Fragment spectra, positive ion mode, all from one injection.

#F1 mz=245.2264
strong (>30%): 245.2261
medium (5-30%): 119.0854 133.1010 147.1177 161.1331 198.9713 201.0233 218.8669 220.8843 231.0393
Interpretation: Ion formula probably C18H29+. May be an in-source fragment. The spectrum may be mixed. RT = 1018 s CE 32.

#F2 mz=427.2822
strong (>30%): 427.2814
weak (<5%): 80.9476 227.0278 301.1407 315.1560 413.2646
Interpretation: Ion formula probably C25H40NaO4+. Class: Benzene and substituted derivatives. (p = 0.67). RT = 1019 s CE 32.
Peaks:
- 301.1407: C16H22NaO4+
- 315.1560: C17H24NaO4+
- 427.2814: C25H40NaO4+ precursor
Possible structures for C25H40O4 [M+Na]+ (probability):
- 1-O-nonyl 2-O-octan-3-yl benzene-1,2-dicarboxylate, CCCCCCCCCOC(=O)c1ccccc1C(=O)OC(CC)CCCCC 27%
- 1-O-(2-ethylhexyl) 2-O-nonan-2-yl benzene-1,2-dicarboxylate, CCCCCCCC(C)OC(=O)c1ccccc1C(=O)OCC(CC)CCCC 5%
- 2-O-nonan-2-yl 1-O-octyl benzene-1,2-dicarboxylate, CCCCCCCCOC(=O)c1ccccc1C(=O)OC(C)CCCCCCC 5%
- CCCCCCCCCOC(=O)c1ccccc1C(=O)OC(C)CCCC(C)C 4%
- CC(C)CCCCCCOC(=O)c1ccccc1C(=O)OCCCCCC(C)C 4%
- none of these 55%

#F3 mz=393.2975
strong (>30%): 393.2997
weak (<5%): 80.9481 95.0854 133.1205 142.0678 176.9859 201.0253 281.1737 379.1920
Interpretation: Ion formula probably C22H42NaO4+. RT = 1019 s CE 32.

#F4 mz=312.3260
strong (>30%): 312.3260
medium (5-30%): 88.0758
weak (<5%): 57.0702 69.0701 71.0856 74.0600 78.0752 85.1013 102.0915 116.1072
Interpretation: Tentatively Icosanamide, CCCCCCCCCCCCCCCCCCCC(N)=O or a related isomer (C20H41NO, [M+H]+). Class: Fatty Acyls. (p = 0.53). RT = 1020 s CE 32.
Peaks:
- 57.0702: C4H9+
- 69.0701: C5H9+
- 71.0856: C5H11+
- 74.0600: C3H8NO+
- 85.1013: C6H13+
- 88.0758: C4H10NO+
- 102.0915: C5H12NO+
- 116.1072: C6H14NO+
- 312.3260: C20H42NO+ precursor
Possible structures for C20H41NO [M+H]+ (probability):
- Icosanamide, CCCCCCCCCCCCCCCCCCCC(N)=O 35%
- none of these 65%

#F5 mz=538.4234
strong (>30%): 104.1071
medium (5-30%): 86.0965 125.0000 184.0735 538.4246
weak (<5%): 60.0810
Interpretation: C28H61NO6P+; most likely C28H60NO6P as [M+H]+. No structure assigned. (p = 0.88). RT = 1019 s CE 32.
Peaks:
- 86.0965: C5H12N+
- 104.1071: C5H14NO+
- 125.0000: C2H6O4P+
- 184.0735: C5H15NO4P+
- 538.4246: C28H61NO6P+ precursor

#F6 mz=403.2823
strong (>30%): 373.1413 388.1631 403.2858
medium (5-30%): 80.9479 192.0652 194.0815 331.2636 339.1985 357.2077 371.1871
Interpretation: Unassigned. RT = 1018 s CE 32.

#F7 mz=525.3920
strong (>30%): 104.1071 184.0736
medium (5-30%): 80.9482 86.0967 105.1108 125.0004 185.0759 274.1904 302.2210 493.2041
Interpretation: By mass alone: 104.1071 C5H14NO+, 86.0967 C5H12N+. Possible markers: 104.1071 (choline). RT = 1020 s CE 32.

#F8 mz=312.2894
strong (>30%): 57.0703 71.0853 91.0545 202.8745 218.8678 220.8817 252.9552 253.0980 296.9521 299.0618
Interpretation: Ion formula C19H38NO2+; adduct and structure open. Another ion of the same compound would help confirm this. RT = 1018 s CE 32.

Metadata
Sample origin: Homo sapiens
Acquired on: Thermo Q Exactive HF-X Orbitrap
Study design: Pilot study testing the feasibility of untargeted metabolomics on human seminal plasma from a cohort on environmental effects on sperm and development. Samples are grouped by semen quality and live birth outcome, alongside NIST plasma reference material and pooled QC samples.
Material: NIST SRM 1950 blood plasma
Run type: standard
Run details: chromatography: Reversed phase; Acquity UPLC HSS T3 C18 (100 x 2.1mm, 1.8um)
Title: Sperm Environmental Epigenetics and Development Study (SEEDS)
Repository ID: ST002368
